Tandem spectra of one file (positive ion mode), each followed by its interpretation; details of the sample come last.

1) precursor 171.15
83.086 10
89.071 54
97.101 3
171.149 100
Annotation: Low-mass fragments fit 89.071 C3H9N2O+, 83.086 C6H11+. Retention 7.1 min.

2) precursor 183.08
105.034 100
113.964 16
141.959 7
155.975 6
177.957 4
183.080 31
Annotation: No annotation. Retention 7.2 min.

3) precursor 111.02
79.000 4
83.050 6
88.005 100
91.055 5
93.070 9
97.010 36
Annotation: No annotation. Retention 6.9 min.

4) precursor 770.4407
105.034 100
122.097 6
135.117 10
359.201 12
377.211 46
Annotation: Low-mass fragments fit 135.117 C10H15+, 122.097 C8H12N+. Retention 7.3 min.

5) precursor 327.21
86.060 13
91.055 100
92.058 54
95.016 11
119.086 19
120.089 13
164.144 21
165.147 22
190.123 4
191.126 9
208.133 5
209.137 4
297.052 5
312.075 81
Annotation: Low-mass fragments fit 164.144 C11H18N+, 119.086 C9H11+, 91.055 C7H7+, 86.060 C4H8NO+. Retention 7.4 min.

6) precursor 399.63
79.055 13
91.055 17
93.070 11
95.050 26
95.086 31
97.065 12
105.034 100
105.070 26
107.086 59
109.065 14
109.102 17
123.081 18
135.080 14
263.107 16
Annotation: Low-mass fragments fit 109.102 C8H13+, 107.086 C8H11+, 105.070 C8H9+, 97.065 C6H9O+, 95.086 C7H11+, 95.050 C6H7O+, 93.070 C7H9+, 91.055 C7H7+, 79.055 C6H7+. Retention 7.3 min.

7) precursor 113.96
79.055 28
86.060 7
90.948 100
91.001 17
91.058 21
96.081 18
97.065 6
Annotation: Not annotated. Retention 6.9 min.

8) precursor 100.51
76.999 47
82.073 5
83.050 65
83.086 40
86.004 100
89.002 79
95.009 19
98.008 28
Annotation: No annotation. Retention 7.0 min.

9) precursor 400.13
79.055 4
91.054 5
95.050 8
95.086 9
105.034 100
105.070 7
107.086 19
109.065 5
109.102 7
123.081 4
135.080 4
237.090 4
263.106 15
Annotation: Low-mass fragments fit 109.102 C8H13+, 107.086 C8H11+, 105.070 C8H9+, 95.086 C7H11+, 95.050 C6H7O+. Retention 7.3 min.

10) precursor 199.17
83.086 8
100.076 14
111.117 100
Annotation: Low-mass fragments fit 111.117 C8H15+, 83.086 C6H11+. Retention 7.4 min.

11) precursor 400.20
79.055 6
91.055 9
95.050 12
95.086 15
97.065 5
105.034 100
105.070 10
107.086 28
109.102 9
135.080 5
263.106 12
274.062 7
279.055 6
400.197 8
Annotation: Low-mass fragments fit 109.102 C8H13+, 107.086 C8H11+, 105.070 C8H9+, 97.065 C6H9O+, 95.086 C7H11+, 95.050 C6H7O+, 91.055 C7H7+, 79.055 C6H7+. Retention 7.3 min.

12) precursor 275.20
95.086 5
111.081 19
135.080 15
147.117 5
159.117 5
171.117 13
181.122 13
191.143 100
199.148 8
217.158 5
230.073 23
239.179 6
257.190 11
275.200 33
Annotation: Low-mass fragments fit 171.117 C13H15+, 147.117 C11H15+. Retention 6.9 min.

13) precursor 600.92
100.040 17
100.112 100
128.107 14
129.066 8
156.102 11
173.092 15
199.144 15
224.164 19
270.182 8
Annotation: Low-mass fragments fit 173.092 C7H13N2O3+, 129.066 C5H9N2O2+, 100.112 C6H14N+, 100.040 C4H6NO2+. Retention 7.4 min.

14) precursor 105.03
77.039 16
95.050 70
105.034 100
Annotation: Not annotated. Retention 7.3 min.

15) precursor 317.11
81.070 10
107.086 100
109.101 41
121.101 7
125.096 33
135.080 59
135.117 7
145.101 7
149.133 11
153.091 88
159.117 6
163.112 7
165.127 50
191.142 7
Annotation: Low-mass fragments fit 135.117 C10H15+, 121.101 C9H13+, 109.101 C8H13+, 107.086 C8H11+, 81.070 C6H9+. Retention 7.0 min.

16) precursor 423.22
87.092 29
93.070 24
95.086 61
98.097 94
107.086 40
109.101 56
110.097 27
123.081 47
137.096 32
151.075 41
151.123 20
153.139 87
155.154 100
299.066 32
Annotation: Low-mass fragments fit 155.154 C9H19N2+, 153.139 C9H17N2+, 151.123 C9H15N2+, 110.097 C7H12N+, 109.101 C8H13+, 107.086 C8H11+, 98.097 C6H12N+, 95.086 C7H11+, 93.070 C7H9+, 87.092 C4H11N2+. Retention 7.3 min.

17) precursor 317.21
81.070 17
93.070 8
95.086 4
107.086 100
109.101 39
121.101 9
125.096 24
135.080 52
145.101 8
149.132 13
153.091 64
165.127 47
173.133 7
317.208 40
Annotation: Low-mass fragments fit 173.133 C13H17+, 149.132 C11H17+, 145.101 C11H13+, 121.101 C9H13+, 109.101 C8H13+, 107.086 C8H11+, 93.070 C7H9+, 81.070 C6H9+. Retention 7.0 min.

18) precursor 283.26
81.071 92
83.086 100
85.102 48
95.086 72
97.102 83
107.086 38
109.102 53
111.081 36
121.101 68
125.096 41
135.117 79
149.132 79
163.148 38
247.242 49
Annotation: Low-mass fragments fit 83.086 C6H11+, 81.071 C6H9+. Retention 7.1 min.

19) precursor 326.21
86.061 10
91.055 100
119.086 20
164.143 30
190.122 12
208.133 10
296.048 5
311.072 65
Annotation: Low-mass fragments fit 164.143 C11H18N+, 119.086 C9H11+, 91.055 C7H7+, 86.061 C4H8NO+. Retention 7.4 min.

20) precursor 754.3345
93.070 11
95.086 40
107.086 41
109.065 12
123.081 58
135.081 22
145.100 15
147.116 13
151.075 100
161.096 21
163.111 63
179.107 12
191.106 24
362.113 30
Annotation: Low-mass fragments fit 147.116 C11H15+, 135.081 C9H11O+, 123.081 C8H11O+, 109.065 C7H9O+, 107.086 C8H11+, 95.086 C7H11+, 93.070 C7H9+. Retention 7.1 min.

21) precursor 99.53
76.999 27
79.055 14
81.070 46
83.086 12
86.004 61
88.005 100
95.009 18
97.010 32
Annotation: No confident match or formula. Retention 6.9 min.

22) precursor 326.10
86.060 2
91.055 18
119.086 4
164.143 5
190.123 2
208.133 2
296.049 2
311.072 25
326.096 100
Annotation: Low-mass fragments fit 119.086 C9H11+, 91.055 C7H7+, 86.060 C4H8NO+. Retention 7.5 min.

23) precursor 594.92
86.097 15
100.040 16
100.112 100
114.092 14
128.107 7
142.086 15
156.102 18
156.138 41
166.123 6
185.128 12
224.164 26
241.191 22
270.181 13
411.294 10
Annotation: Low-mass fragments fit 166.123 C10H16NO+, 114.092 C6H12NO+, 100.112 C6H14N+, 100.040 C4H6NO2+, 86.097 C5H12N+. Retention 7.1 min.

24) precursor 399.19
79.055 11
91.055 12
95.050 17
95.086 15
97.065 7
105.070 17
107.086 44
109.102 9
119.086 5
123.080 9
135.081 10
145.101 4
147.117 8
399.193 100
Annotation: Low-mass fragments fit 147.117 C11H15+, 145.101 C11H13+, 119.086 C9H11+, 109.102 C8H13+, 107.086 C8H11+, 105.070 C8H9+, 97.065 C6H9O+, 95.086 C7H11+, 95.050 C6H7O+, 91.055 C7H7+, 79.055 C6H7+. Retention 7.3 min.

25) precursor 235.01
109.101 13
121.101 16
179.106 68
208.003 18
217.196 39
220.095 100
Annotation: Unassigned. Retention 6.9 min.

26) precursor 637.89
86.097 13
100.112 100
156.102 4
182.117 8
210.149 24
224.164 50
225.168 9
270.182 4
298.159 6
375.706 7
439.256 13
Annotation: Low-mass fragments fit 100.112 C6H14N+, 86.097 C5H12N+. Retention 7.3 min.

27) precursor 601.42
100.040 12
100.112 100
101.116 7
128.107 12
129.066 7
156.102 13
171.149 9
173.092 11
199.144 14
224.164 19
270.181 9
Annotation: Low-mass fragments fit 173.092 C7H13N2O3+, 100.112 C6H14N+, 100.040 C4H6NO2+. Retention 7.4 min.

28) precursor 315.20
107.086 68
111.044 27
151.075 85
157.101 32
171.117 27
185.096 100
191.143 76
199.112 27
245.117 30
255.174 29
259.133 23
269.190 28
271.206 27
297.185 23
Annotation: Low-mass fragments fit 111.044 C6H7O2+, 107.086 C8H11+. Retention 7.0 min.

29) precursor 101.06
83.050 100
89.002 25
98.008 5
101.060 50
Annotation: Low-mass fragments fit 83.050 C5H7O+. Retention 7.1 min.

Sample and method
Instrument: Q Exactive
Study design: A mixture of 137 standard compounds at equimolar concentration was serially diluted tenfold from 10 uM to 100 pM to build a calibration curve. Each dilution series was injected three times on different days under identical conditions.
Dose: 10 uM
Run type: standard
Method: Q Exactive
Material: mixture of 137 standard compounds
Data set: 137 Standarts QE No Background
